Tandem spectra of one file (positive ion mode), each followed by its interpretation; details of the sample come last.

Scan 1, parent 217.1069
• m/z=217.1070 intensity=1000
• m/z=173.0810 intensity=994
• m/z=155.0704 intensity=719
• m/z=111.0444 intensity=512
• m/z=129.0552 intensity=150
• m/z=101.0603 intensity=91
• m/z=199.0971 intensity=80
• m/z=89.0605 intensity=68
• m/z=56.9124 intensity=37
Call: Tentatively Lactone G (AA-DEG), O=C1CCCCC(=O)OCCOCCO1 (C10H16O5, [M+H]+). A better scan would help confirm this. Confidence 0.58. Retention 9.4 min.
Peaks: m/z 89.0605 C4H9O2+ (loss of C6H8O3); m/z 101.0603 C5H9O2+ (loss of C5H8O3); m/z 111.0444 C6H7O2+ (loss of C4H10O3); m/z 129.0552 C6H9O3+ (loss of C4H8O2); m/z 155.0704 C8H11O3+ (loss of C2H6O2); m/z 173.0810 C8H13O4+ (loss of C2H4O); m/z 199.0971 C10H15O4+ (loss of H2O); m/z 217.1070 C10H17O5+ (precursor)
Candidates for C10H16O5 [M+H]+, with the chance of each: Lactone G (AA-DEG), O=C1CCCCC(=O)OCCOCCO1 58%; not listed 42%

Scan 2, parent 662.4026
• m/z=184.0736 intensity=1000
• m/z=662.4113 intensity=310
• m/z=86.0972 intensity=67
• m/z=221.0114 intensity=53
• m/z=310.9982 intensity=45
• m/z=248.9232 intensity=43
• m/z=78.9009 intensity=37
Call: Ion formula probably C33H61NO10P+. Likely class: Glycerophospholipids. Confidence 0.71. Retention 9.5 min.
Peaks: m/z 86.0972 C5H12N+; m/z 662.4113 C33H61NO10P+ (precursor)

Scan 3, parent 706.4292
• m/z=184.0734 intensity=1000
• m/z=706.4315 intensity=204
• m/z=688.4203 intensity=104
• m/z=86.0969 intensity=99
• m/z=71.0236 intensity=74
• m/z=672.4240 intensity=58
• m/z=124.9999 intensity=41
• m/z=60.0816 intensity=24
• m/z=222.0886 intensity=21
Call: Ion formula probably C35H65NO11P+. Retention 9.5 min.
Peaks: m/z 86.0969 C5H12N+; m/z 688.4203 C35H63NO10P+ (loss of H2O); m/z 706.4315 C35H65NO11P+ (precursor)

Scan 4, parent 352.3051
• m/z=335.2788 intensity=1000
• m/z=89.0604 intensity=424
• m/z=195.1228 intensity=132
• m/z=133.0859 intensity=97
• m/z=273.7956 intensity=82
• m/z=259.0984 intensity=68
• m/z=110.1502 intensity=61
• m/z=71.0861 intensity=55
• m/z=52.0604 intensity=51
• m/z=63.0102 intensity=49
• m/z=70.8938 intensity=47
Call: Ion formula C18H42NO5+; adduct and structure open. A better scan would help confirm this. Retention 9.5 min.

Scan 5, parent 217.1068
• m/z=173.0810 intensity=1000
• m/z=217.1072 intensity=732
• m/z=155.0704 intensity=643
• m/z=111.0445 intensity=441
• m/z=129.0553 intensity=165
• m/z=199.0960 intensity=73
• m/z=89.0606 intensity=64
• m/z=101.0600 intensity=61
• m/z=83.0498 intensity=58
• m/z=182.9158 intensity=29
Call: Tentatively Lactone G (AA-DEG), O=C1CCCCC(=O)OCCOCCO1 (C10H16O5, [M+H]+). Confidence 0.62. Retention 9.5 min.
Peaks: m/z 83.0498 C5H7O+ (loss of C5H10O4); m/z 89.0606 C4H9O2+ (loss of C6H8O3); m/z 101.0600 C5H9O2+ (loss of C5H8O3); m/z 111.0445 C6H7O2+ (loss of C4H10O3); m/z 129.0553 C6H9O3+ (loss of C4H8O2); m/z 155.0704 C8H11O3+ (loss of C2H6O2); m/z 173.0810 C8H13O4+ (loss of C2H4O); m/z 217.1072 C10H17O5+ (precursor)
Candidates for C10H16O5 [M+H]+, with the chance of each: Lactone G (AA-DEG), O=C1CCCCC(=O)OCCOCCO1 62%; not listed 38%

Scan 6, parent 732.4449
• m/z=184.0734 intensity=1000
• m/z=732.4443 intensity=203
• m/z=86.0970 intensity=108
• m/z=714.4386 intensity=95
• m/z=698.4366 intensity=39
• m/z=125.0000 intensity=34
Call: Ion formula probably C37H67NO11P+. Confidence 0.65. Retention 9.5 min.
Peaks: m/z 86.0970 C5H12N+; m/z 714.4386 C37H65NO10P+ (loss of H2O); m/z 732.4443 C37H67NO11P+ (precursor)

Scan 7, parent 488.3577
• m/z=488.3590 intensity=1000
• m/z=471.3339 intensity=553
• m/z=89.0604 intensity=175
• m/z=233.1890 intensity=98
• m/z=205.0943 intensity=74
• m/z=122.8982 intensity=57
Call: [M+NH4]+ of C26H46O7, probably CC(C)(C)CC(C)(C)c1ccc(OCCOCCOCCOCCOCCOCCO)cc1. Likely class: Benzene and substituted derivatives. A better scan would help confirm this. Confidence 0.72. Retention 9.6 min.
Peaks: m/z 471.3339 C26H47O7+ (loss of NH3); m/z 488.3590 C26H50NO7+ (precursor)
Candidates for C26H46O7 [M+NH4]+, with the chance of each: CC(C)(C)CC(C)(C)c1ccc(OCCOCCOCCOCCOCCOCCO)cc1 72%; not listed 28%

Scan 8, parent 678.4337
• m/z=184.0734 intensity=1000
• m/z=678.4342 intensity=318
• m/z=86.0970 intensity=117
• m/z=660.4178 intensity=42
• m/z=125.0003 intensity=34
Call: Fragments with one fitting formula: 86.0970 C5H12N+. Ranked ion formulas (unconfirmed): C34H65NO10P+ (score 0.66, explains 90%); C39H61NNaO7+ (score 0.15, explains 90%). If right, neutral C34H64NO10P, [M+H]+. Retention 9.6 min.

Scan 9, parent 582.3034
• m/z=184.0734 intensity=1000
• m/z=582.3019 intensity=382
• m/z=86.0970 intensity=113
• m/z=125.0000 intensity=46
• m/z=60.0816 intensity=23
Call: Fragments with one fitting formula: 86.0970 C5H12N+. Ranked ion formulas (unconfirmed): C31H45NNaO8+ (score 0.43, explains 84%). Retention 9.7 min.

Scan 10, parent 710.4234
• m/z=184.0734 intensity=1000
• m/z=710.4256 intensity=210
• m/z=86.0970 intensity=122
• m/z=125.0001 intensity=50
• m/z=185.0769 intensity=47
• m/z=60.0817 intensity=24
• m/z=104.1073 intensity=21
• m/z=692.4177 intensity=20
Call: Tentatively CCCCCOC(=O)CCCCCCC(=O)OCC(COP(=O)([O-])OCC[N+](C)(C)C)OC(=O)CCCCCCC(=O)OCCCCC or a related isomer (C34H64NO12P, [M+H]+). Likely class: Glycerophospholipids. Confidence 0.53. Retention 9.7 min.
Peaks: m/z 86.0970 C5H12N+; m/z 710.4256 C34H65NO12P+ (precursor)
Candidates for C34H64NO12P [M+H]+, with the chance of each: CCCCCOC(=O)CCCCCCC(=O)OCC(COP(=O)([O-])OCC[N+](C)(C)C)OC(=O)CCCCCCC(=O)OCCCCC 14%; CCCCCCCCOC(=O)CCCCCCCC(=O)OCC(COP(=O)([O-])OCC[N+](C)(C)C)OC(=O)CCCCCCCC(=O)O (in silico) 3%; not listed 83%

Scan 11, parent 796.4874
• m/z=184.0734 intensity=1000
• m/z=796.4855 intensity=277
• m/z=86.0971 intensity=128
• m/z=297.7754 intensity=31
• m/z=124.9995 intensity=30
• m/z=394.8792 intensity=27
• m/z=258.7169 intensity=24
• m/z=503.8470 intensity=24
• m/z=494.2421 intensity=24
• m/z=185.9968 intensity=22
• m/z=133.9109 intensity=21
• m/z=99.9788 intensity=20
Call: Ion formula probably C44H72NNaO8P+. Likely class: Glycerophospholipids. Confidence 0.78. Retention 9.8 min.
Peaks: m/z 86.0971 C5H12N+; m/z 796.4855 C44H72NNaO8P+ (precursor)

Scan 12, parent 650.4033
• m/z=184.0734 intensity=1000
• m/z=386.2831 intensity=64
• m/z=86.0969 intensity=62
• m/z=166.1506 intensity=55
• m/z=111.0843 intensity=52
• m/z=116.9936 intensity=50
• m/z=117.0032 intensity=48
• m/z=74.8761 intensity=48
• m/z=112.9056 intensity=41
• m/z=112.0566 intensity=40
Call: Ion formula probably C32H61NO10P+. Likely class: Glycerophospholipids. Confidence 0.81. Retention 9.8 min.
Peaks: m/z 86.0969 C5H12N+; m/z 386.2831 C21H41NO3P+

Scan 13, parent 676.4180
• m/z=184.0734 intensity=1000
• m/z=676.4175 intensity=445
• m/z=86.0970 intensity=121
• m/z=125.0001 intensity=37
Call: Likely the lipid PC 26:3;O2 (C34H62NO10P, [M+H]+). Confidence 0.87. Retention 9.8 min.
Peaks: m/z 86.0970 C5H12N+; m/z 676.4175 C34H63NO10P+ (precursor)

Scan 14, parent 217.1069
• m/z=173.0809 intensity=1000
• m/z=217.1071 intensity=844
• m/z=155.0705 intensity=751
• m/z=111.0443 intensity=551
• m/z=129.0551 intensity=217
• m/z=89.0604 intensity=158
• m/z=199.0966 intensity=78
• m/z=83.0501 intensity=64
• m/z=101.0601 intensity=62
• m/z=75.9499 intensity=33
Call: Tentatively Lactone G (AA-DEG), O=C1CCCCC(=O)OCCOCCO1 (C10H16O5, [M+H]+). Confidence 0.62. Retention 9.8 min.
Peaks: m/z 83.0501 C5H7O+ (loss of C5H10O4); m/z 89.0604 C4H9O2+ (loss of C6H8O3); m/z 101.0601 C5H9O2+ (loss of C5H8O3); m/z 111.0443 C6H7O2+ (loss of C4H10O3); m/z 129.0551 C6H9O3+ (loss of C4H8O2); m/z 155.0705 C8H11O3+ (loss of C2H6O2); m/z 173.0809 C8H13O4+ (loss of C2H4O); m/z 199.0966 C10H15O4+ (loss of H2O); m/z 217.1071 C10H17O5+ (precursor)
Candidates for C10H16O5 [M+H]+, with the chance of each: Lactone G (AA-DEG), O=C1CCCCC(=O)OCCOCCO1 62%; not listed 38%

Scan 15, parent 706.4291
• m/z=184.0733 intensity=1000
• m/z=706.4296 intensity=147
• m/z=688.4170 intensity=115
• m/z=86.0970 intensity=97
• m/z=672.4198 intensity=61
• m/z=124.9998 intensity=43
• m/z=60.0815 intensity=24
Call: Ion formula probably C35H65NO11P+. Retention 9.8 min.
Peaks: m/z 86.0970 C5H12N+; m/z 706.4296 C35H65NO11P+ (precursor)

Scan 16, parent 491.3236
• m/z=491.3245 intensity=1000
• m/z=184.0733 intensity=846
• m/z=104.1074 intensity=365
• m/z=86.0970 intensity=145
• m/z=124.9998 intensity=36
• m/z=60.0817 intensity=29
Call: Fragments with one fitting formula: 104.1074 C5H14NO+, 86.0970 C5H12N+. Often a marker: 104.1074 (choline); isomers are possible. Ranked ion formulas (unconfirmed): C29H44N2NaO3+ (score 0.08, explains 95%). Retention 10.0 min.

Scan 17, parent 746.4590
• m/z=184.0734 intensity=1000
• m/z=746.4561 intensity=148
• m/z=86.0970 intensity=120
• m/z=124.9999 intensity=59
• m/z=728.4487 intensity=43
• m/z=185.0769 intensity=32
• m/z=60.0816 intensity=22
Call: A weak lead: PC 30:4;O3, C38H68NO11P, [M+H]+. Confidence 0.85. Retention 10.1 min.
Peaks: m/z 86.0970 C5H12N+; m/z 746.4561 C38H69NO11P+ (precursor)

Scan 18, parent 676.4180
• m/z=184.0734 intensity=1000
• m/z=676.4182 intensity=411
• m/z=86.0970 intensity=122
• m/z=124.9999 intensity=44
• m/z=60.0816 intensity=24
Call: Likely the lipid PC 26:3;O2 (C34H62NO10P, [M+H]+). Confidence 0.87. Retention 10.2 min.
Peaks: m/z 86.0970 C5H12N+; m/z 676.4182 C34H63NO10P+ (precursor)

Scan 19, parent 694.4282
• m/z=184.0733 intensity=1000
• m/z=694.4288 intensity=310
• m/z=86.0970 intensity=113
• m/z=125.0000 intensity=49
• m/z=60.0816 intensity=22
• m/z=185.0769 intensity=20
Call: Ion formula probably C34H65NO11P+. Another ion of the same compound would help confirm this. Confidence 0.73. Retention 10.2 min.
Peaks: m/z 86.0970 C5H12N+; m/z 694.4288 C34H65NO11P+ (precursor)

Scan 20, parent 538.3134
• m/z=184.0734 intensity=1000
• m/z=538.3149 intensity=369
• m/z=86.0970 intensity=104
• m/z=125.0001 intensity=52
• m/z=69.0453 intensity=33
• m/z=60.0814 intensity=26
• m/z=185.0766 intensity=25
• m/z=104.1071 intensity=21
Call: A weak lead: PC 17:1;O, C25H48NO9P, [M+H]+. Confidence 0.55. Retention 10.3 min.
Peaks: m/z 86.0970 C5H12N+; m/z 538.3149 C25H49NO9P+ (precursor)

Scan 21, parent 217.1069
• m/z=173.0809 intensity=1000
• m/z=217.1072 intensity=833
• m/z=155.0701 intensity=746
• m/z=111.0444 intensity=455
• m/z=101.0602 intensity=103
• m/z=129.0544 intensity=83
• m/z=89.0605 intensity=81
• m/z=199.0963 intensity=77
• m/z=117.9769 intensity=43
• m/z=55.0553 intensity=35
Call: Tentatively Lactone G (AA-DEG), O=C1CCCCC(=O)OCCOCCO1 (C10H16O5, [M+H]+). A better scan would help confirm this. Confidence 0.58. Retention 10.4 min.
Peaks: m/z 89.0605 C4H9O2+ (loss of C6H8O3); m/z 101.0602 C5H9O2+ (loss of C5H8O3); m/z 111.0444 C6H7O2+ (loss of C4H10O3); m/z 129.0544 C6H9O3+ (loss of C4H8O2); m/z 155.0701 C8H11O3+ (loss of C2H6O2); m/z 173.0809 C8H13O4+ (loss of C2H4O); m/z 217.1072 C10H17O5+ (precursor)
Candidates for C10H16O5 [M+H]+, with the chance of each: Lactone G (AA-DEG), O=C1CCCCC(=O)OCCOCCO1 58%; not listed 42%

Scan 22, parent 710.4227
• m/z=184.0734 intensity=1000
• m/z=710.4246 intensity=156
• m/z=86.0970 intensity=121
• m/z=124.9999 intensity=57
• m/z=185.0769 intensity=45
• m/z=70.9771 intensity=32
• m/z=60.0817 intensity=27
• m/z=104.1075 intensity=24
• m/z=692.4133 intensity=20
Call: Tentatively CCCCCOC(=O)CCCCCCC(=O)OCC(COP(=O)([O-])OCC[N+](C)(C)C)OC(=O)CCCCCCC(=O)OCCCCC or a related isomer (C34H64NO12P, [M+H]+). Likely class: Glycerophospholipids. Confidence 0.53. Retention 10.4 min.
Peaks: m/z 86.0970 C5H12N+; m/z 710.4246 C34H65NO12P+ (precursor)
Candidates for C34H64NO12P [M+H]+, with the chance of each: CCCCCOC(=O)CCCCCCC(=O)OCC(COP(=O)([O-])OCC[N+](C)(C)C)OC(=O)CCCCCCC(=O)OCCCCC 14%; CCCCCCCCOC(=O)CCCCCCCC(=O)OCC(COP(=O)([O-])OCC[N+](C)(C)C)OC(=O)CCCCCCCC(=O)O (in silico) 3%; not listed 83%

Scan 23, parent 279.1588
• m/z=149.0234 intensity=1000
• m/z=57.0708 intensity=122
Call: Tentatively Diisobutyl phthalate, CC(C)COC(=O)c1ccccc1C(=O)OCC(C)C or a related isomer (C16H22O4, [M+H]+). Confidence 0.52. Retention 10.4 min.
Peaks: m/z 57.0708 C4H9+; m/z 149.0234 C8H5O3+ (loss of C8H18O)
Candidates for C16H22O4 [M+H]+, with the chance of each: Dibutyl phthalate, CCCCOC(=O)c1ccccc1C(=O)OCCCC 30%; Diisobutyl phthalate, CC(C)COC(=O)c1ccccc1C(=O)OCC(C)C 12%; MEHP, CCCCC(CC)COC(=O)c1ccccc1C(=O)O 5%; not listed 53%

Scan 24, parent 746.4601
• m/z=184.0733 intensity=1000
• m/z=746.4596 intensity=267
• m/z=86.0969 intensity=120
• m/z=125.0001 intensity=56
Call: A weak lead: PC 30:4;O3, C38H68NO11P, [M+H]+. Confidence 0.84. Retention 10.5 min.
Peaks: m/z 86.0969 C5H12N+; m/z 746.4596 C38H69NO11P+ (precursor)

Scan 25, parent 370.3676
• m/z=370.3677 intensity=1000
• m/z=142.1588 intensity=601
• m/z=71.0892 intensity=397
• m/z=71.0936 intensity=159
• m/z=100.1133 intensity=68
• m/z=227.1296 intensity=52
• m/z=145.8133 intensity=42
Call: C23H48NO2+; most likely C23H47NO2 as [M+H]+. No structure assigned. A better scan would help confirm this. Confidence 0.92. Retention 10.5 min.
Peaks: m/z 100.1133 C6H14N+; m/z 142.1588 C9H20N+; m/z 370.3677 C23H48NO2+ (precursor)
Candidates for C23H47NO2 [M+H]+, with the chance of each: CCCCCCCCCCCCOC(=O)CCN(CCCC)CCCC (in silico) 13%; not listed 87%

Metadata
Acquired on: Q Exactive
Sample metadata: material: lipid standard mix; method: reverse phase LC, Q Exactive, positive mode; run type: standard
Study: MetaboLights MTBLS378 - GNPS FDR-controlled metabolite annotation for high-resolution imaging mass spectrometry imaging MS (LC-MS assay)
